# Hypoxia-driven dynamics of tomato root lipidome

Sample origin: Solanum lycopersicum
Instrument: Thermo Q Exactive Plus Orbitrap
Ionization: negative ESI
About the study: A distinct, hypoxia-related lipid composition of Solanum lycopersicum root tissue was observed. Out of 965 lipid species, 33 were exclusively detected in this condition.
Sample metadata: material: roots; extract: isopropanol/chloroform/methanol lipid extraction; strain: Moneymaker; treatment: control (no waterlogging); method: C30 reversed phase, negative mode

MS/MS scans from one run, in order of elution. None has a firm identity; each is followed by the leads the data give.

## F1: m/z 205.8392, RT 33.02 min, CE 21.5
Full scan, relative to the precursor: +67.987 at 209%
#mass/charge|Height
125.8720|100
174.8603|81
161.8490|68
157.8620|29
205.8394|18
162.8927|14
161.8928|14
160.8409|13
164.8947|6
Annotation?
Likely inorganic or metal-containing ion.

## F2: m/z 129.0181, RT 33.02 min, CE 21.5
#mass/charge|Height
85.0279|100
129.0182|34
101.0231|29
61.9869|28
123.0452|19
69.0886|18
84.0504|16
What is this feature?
Likely inorganic or metal-containing ion. A better scan would help confirm this. The spectrum may be mixed.

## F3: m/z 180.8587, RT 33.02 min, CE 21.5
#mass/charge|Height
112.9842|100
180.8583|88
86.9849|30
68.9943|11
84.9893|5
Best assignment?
Likely inorganic or metal-containing ion. The spectrum may be mixed.

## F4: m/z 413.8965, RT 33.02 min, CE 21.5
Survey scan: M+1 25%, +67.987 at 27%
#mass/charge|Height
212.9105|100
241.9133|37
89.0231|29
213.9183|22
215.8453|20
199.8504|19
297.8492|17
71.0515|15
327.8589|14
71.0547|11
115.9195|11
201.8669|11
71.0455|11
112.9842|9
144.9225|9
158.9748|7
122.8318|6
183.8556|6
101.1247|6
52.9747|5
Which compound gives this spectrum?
Likely inorganic or metal-containing ion.

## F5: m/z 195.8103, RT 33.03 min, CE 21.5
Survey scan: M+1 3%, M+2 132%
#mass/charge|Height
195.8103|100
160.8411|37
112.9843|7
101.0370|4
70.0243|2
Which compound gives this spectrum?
Likely inorganic or metal-containing ion.

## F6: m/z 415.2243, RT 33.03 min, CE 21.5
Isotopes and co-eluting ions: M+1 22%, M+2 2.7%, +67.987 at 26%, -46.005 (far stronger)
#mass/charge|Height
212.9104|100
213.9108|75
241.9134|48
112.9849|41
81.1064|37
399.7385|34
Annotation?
Ion formula probably C23H31N2O5-. A better scan would help confirm this. Much of the strong signal is not assigned to this ion.

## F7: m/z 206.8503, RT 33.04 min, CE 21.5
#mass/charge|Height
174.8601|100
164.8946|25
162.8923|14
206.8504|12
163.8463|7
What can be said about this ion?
Likely inorganic or metal-containing ion. The spectrum may be mixed.

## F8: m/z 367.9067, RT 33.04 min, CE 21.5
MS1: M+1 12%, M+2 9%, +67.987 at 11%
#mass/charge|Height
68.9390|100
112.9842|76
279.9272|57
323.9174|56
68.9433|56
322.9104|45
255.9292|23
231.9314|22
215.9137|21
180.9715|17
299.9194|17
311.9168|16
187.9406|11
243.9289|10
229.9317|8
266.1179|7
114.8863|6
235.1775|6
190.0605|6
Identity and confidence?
Likely inorganic or metal-containing ion.

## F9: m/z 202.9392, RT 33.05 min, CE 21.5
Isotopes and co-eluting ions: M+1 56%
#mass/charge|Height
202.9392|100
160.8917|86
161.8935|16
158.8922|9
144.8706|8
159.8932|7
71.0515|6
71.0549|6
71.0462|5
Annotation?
Likely inorganic or metal-containing ion.

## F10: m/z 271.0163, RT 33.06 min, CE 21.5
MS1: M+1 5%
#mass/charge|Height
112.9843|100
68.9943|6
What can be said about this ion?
Likely inorganic or metal-containing ion. A better scan would help confirm this.

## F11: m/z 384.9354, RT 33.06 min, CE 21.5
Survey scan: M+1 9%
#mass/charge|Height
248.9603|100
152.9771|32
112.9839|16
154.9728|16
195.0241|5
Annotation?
Likely inorganic or metal-containing ion.

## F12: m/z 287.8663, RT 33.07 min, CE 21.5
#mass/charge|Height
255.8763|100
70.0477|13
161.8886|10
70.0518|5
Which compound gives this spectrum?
Likely inorganic or metal-containing ion. A better scan would help confirm this.

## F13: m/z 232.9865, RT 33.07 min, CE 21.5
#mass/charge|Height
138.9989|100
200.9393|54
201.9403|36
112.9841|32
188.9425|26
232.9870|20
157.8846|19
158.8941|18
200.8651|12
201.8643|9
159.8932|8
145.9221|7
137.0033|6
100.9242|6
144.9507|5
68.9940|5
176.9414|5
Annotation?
Likely inorganic or metal-containing ion. The spectrum may be mixed.

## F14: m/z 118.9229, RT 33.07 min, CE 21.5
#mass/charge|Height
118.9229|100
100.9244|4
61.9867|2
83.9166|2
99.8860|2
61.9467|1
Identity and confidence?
Likely inorganic or metal-containing ion.

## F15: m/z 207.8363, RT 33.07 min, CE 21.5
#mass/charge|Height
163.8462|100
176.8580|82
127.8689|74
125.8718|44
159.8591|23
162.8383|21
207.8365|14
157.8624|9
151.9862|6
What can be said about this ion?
Likely inorganic or metal-containing ion. The spectrum may be mixed.
